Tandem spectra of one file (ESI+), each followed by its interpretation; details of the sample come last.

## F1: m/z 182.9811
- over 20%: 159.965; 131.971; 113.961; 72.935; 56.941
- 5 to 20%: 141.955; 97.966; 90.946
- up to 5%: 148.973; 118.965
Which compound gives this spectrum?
Likely inorganic or metal-containing ion. Retention 492 s.

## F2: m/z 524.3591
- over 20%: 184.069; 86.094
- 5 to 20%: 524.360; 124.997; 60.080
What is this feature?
Ion formula probably C26H53NO7P+. What was isolated is the M+2 isotope of that ion. Retention 493 s.

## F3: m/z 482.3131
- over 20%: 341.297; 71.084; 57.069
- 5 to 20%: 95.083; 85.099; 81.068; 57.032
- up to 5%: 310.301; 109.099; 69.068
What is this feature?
Ion formula probably C23H47NO7P+. What was isolated is the M+2 isotope of that ion. Retention 493 s.

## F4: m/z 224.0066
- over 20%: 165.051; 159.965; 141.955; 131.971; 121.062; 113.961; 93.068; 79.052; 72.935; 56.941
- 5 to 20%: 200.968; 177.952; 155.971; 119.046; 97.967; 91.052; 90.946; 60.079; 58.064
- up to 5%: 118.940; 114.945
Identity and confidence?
Likely inorganic or metal-containing ion. Retention 492 s.

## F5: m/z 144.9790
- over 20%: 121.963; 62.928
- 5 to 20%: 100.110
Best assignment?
Likely inorganic or metal-containing ion. Retention 491 s.

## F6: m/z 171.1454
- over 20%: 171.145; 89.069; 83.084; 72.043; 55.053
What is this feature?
No annotation. Retention 493 s.

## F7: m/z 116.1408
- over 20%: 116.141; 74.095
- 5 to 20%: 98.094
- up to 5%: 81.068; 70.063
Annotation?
Losses from the precursor: C3H6 to 74.095. Retention 492 s.

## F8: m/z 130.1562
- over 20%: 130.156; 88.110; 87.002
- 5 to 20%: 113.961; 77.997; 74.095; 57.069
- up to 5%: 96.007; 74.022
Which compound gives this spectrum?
Losses from the precursor: C3H6 to 88.110, C4H8 to 74.095. By mass alone: 57.069 C4H9+. Retention 493 s.

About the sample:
Organism or sample type: Mus musculus
Acquired on: Q Exactive
Project: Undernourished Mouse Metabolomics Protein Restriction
